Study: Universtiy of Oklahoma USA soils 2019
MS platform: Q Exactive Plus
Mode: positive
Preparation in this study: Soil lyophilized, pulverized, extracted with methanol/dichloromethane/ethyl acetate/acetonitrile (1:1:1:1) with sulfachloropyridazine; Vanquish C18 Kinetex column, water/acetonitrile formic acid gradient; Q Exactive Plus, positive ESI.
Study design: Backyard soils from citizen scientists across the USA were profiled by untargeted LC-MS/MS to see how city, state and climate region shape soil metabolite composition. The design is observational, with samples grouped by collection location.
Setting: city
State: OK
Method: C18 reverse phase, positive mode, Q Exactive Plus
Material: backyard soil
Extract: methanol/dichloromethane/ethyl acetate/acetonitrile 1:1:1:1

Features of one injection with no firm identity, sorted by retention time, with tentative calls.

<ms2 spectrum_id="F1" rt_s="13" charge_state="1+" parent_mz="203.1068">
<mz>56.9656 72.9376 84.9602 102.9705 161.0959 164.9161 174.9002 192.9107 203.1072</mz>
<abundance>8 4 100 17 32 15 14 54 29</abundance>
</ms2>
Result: Best ion formula, uncertain: C13H15O2+. This scan alone may not settle the call. Some main peaks are unassigned, so the spectrum may be mixed.

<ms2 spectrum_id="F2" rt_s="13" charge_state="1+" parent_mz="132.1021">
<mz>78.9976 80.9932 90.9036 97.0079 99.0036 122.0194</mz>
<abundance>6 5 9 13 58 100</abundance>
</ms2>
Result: Composition C6H14NO2+; not identified further. Some main peaks are unassigned, so the spectrum may be mixed.

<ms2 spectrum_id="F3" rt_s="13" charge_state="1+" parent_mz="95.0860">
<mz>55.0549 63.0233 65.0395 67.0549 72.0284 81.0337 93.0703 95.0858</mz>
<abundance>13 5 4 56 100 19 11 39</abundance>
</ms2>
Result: Best ion formula, uncertain: C7H11+.

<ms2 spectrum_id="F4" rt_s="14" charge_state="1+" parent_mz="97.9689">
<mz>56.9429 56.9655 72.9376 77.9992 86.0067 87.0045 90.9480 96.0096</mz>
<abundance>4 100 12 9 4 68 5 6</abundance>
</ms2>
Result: Reads as inorganic or metal-containing ion. Confidence 0.80.

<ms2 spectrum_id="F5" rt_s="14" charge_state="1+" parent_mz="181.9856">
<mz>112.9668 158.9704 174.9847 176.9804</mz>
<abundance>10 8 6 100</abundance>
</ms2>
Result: Reads as inorganic or metal-containing ion. Confidence 0.80.

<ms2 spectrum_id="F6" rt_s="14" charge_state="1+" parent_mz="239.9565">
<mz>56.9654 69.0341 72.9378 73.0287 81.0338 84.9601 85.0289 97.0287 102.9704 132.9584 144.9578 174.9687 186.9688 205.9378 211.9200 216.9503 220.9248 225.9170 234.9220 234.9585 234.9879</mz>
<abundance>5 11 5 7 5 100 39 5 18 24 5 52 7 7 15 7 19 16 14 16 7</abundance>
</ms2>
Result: Reads as inorganic or metal-containing ion. Confidence 0.80.

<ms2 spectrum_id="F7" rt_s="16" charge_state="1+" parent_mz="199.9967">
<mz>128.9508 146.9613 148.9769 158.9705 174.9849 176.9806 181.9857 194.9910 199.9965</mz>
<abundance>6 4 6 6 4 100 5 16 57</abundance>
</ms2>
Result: Reads as inorganic or metal-containing ion. Confidence 0.80.

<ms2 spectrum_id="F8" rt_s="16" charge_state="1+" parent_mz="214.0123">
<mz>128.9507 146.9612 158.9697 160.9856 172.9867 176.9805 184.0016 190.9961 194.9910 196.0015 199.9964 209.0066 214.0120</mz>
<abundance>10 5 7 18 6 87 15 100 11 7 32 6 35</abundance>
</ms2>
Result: Reads as inorganic or metal-containing ion. Confidence 0.80.

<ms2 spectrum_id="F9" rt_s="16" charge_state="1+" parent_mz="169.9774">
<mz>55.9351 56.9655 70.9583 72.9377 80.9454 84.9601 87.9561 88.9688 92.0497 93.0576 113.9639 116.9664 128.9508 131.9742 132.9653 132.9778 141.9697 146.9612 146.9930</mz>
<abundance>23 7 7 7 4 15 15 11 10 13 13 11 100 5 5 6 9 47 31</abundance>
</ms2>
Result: Reads as inorganic or metal-containing ion. Confidence 0.80.

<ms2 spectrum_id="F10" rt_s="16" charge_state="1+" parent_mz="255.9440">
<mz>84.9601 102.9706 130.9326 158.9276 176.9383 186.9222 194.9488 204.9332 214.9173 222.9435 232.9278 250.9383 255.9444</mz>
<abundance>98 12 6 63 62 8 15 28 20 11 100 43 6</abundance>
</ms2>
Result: Reads as inorganic or metal-containing ion. Confidence 0.80.

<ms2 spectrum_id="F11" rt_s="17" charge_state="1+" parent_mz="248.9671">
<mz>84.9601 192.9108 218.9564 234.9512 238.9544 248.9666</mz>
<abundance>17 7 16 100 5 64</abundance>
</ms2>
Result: Reads as inorganic or metal-containing ion. Confidence 0.80.

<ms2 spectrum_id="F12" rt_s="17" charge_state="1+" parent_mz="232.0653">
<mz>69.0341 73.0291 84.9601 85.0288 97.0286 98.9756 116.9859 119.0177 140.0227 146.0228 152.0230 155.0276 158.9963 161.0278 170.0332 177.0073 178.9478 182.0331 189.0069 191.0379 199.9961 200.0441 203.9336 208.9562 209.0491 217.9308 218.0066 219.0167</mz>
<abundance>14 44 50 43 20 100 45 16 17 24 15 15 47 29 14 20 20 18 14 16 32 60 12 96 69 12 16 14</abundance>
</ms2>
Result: By mass alone: 85.0288 C4H5O2+, 73.0291 C3H5O2+, 69.0341 C4H5O+.

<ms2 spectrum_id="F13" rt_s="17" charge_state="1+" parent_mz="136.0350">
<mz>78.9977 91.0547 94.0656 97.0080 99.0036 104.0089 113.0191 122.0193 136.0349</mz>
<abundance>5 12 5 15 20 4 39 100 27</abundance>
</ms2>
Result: By mass alone: 91.0547 C7H7+.

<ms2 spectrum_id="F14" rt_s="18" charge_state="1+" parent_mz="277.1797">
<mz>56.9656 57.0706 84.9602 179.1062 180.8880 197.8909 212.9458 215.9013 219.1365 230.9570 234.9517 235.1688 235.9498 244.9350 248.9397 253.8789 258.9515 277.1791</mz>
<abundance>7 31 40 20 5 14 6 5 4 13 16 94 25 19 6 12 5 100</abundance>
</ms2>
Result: Best ion formula, uncertain: C17H25O3+. This scan alone may not settle the call. Confidence 0.78.
Annotated peaks: 277.1791 = C17H25O3+ precursor; 235.1688 = C15H23O2+ loss of C2H2O; 179.1062 = C11H15O2+ loss of C6H10O; 57.0706 = C4H9+

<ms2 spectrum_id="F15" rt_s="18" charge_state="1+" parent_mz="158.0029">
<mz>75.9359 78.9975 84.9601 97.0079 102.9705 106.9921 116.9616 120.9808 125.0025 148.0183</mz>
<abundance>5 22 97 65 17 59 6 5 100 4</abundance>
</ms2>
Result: Reads as calcium adduct ion (CaC6H4N3+). Confidence 0.67.

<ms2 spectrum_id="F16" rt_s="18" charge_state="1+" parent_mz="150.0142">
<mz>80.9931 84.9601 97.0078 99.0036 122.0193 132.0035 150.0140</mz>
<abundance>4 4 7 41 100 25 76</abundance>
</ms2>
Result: Mass differences fit H2O to 132.0035, CO to 122.0193.

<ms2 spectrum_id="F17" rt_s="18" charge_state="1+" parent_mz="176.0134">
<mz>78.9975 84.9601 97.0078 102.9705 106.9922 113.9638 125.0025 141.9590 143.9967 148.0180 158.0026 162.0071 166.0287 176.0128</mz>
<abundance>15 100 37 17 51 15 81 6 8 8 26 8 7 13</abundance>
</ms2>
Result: Reads as calcium adduct ion (CaC6H6N3O+). Confidence 0.90.

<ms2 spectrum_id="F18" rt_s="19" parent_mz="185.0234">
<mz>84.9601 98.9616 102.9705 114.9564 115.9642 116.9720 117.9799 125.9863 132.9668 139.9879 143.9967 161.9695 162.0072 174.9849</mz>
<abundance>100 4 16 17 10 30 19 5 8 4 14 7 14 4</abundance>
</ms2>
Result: Reads as inorganic or metal-containing ion. Confidence 0.80.

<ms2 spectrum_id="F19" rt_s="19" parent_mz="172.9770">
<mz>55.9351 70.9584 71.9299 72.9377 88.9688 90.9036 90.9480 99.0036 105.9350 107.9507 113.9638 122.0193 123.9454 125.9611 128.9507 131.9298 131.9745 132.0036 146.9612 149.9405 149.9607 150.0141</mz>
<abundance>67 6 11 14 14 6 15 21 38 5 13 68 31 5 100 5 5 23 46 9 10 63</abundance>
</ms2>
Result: Reads as inorganic or metal-containing ion. Confidence 0.80.
